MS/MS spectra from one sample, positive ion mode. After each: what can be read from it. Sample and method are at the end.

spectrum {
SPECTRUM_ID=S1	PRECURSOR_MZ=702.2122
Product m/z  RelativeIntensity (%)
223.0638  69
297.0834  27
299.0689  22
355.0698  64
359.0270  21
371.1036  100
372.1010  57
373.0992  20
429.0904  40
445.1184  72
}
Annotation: Likely siloxane background ion. Eluted at 6.0 min.

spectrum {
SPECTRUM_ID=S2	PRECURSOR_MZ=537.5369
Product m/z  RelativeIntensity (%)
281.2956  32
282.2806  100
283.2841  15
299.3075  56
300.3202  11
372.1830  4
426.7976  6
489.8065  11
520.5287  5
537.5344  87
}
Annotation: [M+H]+ of C34H68N2O2; a weak lead is N-[2-(hexadecanoylamino)ethyl]hexadecanamide, CCCCCCCCCCCCCCCC(=O)NCCNC(=O)CCCCCCCCCCCCCCC or something close to it. Likely class: Fatty Acyls. Eluted at 5.9 min.
Ranked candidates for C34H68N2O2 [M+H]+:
- N-[2-(hexadecanoylamino)ethyl]hexadecanamide, CCCCCCCCCCCCCCCC(=O)NCCNC(=O)CCCCCCCCCCCCCCC, p=0.68
- not listed, p=0.32
Fragment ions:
- m/z 281.2956 C18H37N2+
- m/z 282.2806 C18H36NO+
- m/z 299.3075 C18H39N2O+
- m/z 537.5344 precursor

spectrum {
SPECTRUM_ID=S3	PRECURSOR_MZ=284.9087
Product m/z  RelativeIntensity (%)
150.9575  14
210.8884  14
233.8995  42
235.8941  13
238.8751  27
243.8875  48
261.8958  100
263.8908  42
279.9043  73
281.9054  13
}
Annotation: Likely inorganic or metal-containing ion. Eluted at 7.1 min.

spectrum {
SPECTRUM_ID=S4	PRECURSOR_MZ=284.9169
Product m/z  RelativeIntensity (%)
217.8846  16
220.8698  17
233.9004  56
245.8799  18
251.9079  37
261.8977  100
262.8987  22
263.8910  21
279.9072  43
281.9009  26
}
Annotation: Likely inorganic or metal-containing ion. This scan alone may not settle the call. Eluted at 7.0 min.

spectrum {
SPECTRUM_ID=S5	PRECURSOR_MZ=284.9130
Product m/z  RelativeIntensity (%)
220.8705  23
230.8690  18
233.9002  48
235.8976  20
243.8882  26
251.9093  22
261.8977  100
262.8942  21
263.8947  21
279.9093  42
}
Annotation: Likely inorganic or metal-containing ion. Eluted at 6.9 min.

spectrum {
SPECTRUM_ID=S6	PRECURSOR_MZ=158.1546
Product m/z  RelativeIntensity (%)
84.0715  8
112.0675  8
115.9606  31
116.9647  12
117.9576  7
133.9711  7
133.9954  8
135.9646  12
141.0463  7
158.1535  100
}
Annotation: Likely inorganic or metal-containing ion. Eluted at 6.7 min.

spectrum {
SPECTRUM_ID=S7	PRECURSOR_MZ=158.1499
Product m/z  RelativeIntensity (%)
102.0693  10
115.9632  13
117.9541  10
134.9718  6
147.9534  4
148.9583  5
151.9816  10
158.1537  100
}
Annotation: Likely inorganic or metal-containing ion. This scan alone may not settle the call. Eluted at 6.9 min.

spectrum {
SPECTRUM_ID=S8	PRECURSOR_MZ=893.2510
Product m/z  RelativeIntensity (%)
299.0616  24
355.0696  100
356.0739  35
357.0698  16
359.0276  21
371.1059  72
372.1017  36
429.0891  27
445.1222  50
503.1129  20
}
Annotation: Likely siloxane background ion. This scan alone may not settle the call. Eluted at 6.8 min.

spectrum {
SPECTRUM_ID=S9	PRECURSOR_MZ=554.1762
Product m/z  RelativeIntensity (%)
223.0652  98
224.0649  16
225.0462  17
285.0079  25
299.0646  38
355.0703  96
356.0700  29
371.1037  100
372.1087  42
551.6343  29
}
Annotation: Likely siloxane background ion. Eluted at 5.4 min.

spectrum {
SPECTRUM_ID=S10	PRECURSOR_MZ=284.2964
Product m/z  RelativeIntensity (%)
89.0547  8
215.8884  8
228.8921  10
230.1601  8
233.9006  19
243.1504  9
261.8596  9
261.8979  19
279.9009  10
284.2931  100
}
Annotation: Tentative composition C18H38NO+. This scan alone may not settle the call. Eluted at 5.5 min.

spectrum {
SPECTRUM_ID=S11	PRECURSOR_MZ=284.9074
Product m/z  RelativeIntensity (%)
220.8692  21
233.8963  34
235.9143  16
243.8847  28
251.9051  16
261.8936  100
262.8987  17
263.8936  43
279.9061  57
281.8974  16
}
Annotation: Likely inorganic or metal-containing ion. Eluted at 6.7 min.

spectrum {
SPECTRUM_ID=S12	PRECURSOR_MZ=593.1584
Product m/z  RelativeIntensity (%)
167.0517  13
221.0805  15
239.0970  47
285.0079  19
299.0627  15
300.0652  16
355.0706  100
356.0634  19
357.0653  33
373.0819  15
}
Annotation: Likely siloxane background ion. This scan alone may not settle the call. Eluted at 5.7 min.

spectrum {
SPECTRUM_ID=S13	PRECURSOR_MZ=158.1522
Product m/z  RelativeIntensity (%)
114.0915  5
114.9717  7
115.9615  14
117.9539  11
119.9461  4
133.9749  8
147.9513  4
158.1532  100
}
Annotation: Likely inorganic or metal-containing ion. Eluted at 6.8 min.

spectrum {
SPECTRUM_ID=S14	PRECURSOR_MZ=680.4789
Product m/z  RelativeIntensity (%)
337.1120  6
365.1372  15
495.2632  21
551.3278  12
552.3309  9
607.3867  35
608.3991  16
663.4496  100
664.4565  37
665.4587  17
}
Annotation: [M+NH4]+ of C42H63O4P, probably Tris(2,4-di-tert-butylphenyl)phosphate, CC(C)(C)c1ccc(OP(=O)(Oc2ccc(C(C)(C)C)cc2C(C)(C)C)Oc2ccc(C(C)(C)C)cc2C(C)(C)C)c(C(C)(C)C)c1. Eluted at 6.3 min.
Ranked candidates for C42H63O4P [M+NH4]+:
- Tris(2,4-di-tert-butylphenyl)phosphate, CC(C)(C)c1ccc(OP(=O)(Oc2ccc(C(C)(C)C)cc2C(C)(C)C)Oc2ccc(C(C)(C)C)cc2C(C)(C)C)c(C(C)(C)C)c1, p=0.79
- not listed, p=0.21
Fragment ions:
- m/z 495.2632 C30H40O4P+
- m/z 551.3278 C34H48O4P+
- m/z 607.3867 C38H56O4P+
- m/z 663.4496 C42H64O4P+

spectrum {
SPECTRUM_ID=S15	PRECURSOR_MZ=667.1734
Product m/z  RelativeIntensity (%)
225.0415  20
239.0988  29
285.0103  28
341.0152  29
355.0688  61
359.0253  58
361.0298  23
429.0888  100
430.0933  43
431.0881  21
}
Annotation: Likely siloxane background ion. Eluted at 6.1 min.

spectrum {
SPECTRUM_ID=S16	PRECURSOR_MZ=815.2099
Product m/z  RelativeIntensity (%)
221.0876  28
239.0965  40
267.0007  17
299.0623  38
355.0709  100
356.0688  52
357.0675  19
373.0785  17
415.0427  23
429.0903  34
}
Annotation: Likely siloxane background ion. Eluted at 6.8 min.

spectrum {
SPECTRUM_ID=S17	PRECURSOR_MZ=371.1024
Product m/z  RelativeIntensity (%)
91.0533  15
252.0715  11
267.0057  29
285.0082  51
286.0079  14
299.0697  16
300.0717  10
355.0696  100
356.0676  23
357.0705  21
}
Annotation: Tentative composition C27H15O2+. Possibly formed in the source. Some main peaks are unassigned, so the spectrum may be mixed. Eluted at 5.7 min.

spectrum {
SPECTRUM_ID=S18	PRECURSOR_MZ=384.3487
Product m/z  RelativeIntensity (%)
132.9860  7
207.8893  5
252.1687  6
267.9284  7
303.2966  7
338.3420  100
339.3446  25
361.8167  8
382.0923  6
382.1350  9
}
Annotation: Tentative composition C23H46NO3+. Eluted at 5.5 min.
Fragment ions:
- m/z 338.3420 C22H44NO+

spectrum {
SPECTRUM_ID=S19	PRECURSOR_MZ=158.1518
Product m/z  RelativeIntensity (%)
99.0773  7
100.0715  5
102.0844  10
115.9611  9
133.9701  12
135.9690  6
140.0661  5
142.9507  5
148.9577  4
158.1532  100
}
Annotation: Likely inorganic or metal-containing ion. This scan alone may not settle the call. Eluted at 6.1 min.

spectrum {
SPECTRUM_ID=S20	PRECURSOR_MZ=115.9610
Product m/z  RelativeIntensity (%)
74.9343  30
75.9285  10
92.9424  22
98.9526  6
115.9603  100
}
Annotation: Likely inorganic or metal-containing ion. Eluted at 5.8 min.

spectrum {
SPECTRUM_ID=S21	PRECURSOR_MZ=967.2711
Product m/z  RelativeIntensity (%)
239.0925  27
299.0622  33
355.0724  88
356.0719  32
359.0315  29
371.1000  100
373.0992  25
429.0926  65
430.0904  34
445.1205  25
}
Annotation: Likely siloxane background ion. This scan alone may not settle the call. Eluted at 7.3 min.

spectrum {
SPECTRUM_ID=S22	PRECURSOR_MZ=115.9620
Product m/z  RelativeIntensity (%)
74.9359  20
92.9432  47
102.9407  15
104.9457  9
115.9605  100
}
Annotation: Likely inorganic or metal-containing ion. Eluted at 6.8 min.

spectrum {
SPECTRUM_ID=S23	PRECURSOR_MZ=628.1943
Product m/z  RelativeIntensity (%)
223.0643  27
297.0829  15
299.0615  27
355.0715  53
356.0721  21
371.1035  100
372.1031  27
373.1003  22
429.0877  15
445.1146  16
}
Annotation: Likely siloxane background ion. Eluted at 5.7 min.

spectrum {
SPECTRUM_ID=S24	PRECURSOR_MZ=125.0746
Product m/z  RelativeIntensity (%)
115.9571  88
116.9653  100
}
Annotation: Likely inorganic or metal-containing ion. This scan alone may not settle the call. Eluted at 5.4 min.

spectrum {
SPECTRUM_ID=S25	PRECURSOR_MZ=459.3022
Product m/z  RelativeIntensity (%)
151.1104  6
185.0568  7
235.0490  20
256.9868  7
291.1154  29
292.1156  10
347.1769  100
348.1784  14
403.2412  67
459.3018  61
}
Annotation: Tentative composition C30H39N2O2+. This scan alone may not settle the call. Eluted at 6.0 min.

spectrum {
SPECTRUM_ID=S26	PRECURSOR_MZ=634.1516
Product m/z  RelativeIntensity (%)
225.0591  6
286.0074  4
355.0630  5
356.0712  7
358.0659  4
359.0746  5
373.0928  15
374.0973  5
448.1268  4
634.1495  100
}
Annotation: Tentative composition C27H30NaO16+. The selected precursor is its M+1 isotope peak. Eluted at 5.7 min.

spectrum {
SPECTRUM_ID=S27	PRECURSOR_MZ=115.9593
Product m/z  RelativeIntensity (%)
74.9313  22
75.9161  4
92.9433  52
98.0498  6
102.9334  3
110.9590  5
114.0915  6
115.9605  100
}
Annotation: Likely inorganic or metal-containing ion. Eluted at 6.2 min.

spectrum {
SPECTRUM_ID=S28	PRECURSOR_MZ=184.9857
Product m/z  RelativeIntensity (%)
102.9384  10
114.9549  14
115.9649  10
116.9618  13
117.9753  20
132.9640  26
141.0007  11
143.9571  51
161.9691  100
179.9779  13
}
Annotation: Likely inorganic or metal-containing ion. Eluted at 6.7 min.

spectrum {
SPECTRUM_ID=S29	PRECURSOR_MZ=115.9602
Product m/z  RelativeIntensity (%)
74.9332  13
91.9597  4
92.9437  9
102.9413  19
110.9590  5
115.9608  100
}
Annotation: Likely inorganic or metal-containing ion. This scan alone may not settle the call. Eluted at 7.0 min.

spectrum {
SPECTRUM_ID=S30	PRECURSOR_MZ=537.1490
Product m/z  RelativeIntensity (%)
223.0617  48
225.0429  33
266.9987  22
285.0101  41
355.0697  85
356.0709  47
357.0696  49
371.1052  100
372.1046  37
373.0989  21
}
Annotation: Likely siloxane background ion. Eluted at 5.4 min.

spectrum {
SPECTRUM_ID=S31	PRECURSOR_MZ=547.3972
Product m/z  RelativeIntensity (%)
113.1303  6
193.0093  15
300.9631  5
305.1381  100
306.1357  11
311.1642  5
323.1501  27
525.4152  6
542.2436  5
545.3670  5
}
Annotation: C33H55O6+; most likely C33H54O6 as [M+H]+. No structure assigned. Eluted at 7.2 min.
Ranked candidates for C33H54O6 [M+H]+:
- Tris(2-ethylhexyl)trimellitate, CCCCC(CC)COC(=O)c1ccc(C(=O)OCC(CC)CCCC)c(C(=O)OCC(CC)CCCC)c1, p=0.45
- trioctyl benzene-1,2,4-tricarboxylate, CCCCCCCCOC(=O)c1ccc(C(=O)OCCCCCCCC)c(C(=O)OCCCCCCCC)c1, p=0.18
- trioctan-2-yl benzene-1,2,4-tricarboxylate, CCCCCCC(C)OC(=O)c1ccc(C(=O)OC(C)CCCCCC)c(C(=O)OC(C)CCCCCC)c1, p=0.04
- tris(2-methylheptyl) benzene-1,2,4-tricarboxylate, CCCCCC(C)COC(=O)c1ccc(C(=O)OCC(C)CCCCC)c(C(=O)OCC(C)CCCCC)c1, p=0.03
- not listed, p=0.30
Fragment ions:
- m/z 113.1303 C8H17+
- m/z 305.1381 C17H21O5+
- m/z 323.1501 C17H23O6+

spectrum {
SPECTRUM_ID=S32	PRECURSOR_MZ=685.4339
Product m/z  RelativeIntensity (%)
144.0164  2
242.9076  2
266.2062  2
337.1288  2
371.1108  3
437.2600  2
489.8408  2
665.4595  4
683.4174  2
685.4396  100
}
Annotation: Ion formula C42H63NaO4P+; adduct and structure open. Another ion of the same compound would help confirm this. Eluted at 6.3 min.

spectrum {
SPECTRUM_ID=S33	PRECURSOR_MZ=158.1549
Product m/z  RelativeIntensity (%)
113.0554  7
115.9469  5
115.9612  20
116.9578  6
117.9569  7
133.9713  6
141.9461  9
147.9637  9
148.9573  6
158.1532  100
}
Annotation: Tentative composition C9H20NO+. This scan alone may not settle the call. Eluted at 6.1 min.

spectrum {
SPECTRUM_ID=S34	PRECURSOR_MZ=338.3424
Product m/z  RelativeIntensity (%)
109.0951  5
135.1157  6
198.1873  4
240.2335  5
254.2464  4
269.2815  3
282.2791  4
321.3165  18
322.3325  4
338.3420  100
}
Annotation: Tentative composition C22H44NO+. Eluted at 5.9 min.
Fragment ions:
- m/z 135.1157 C10H15+
- m/z 240.2335 C15H30NO+
- m/z 254.2464 C16H32NO+
- m/z 269.2815 C18H37O+
- m/z 282.2791 C18H36NO+
- m/z 321.3165 C22H41O+
- m/z 338.3420 precursor

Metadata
Species: Homo sapiens
Mass spectrometer: maXis
Material: urine
Clinical group: healthy
Data set: DrugMetabolism
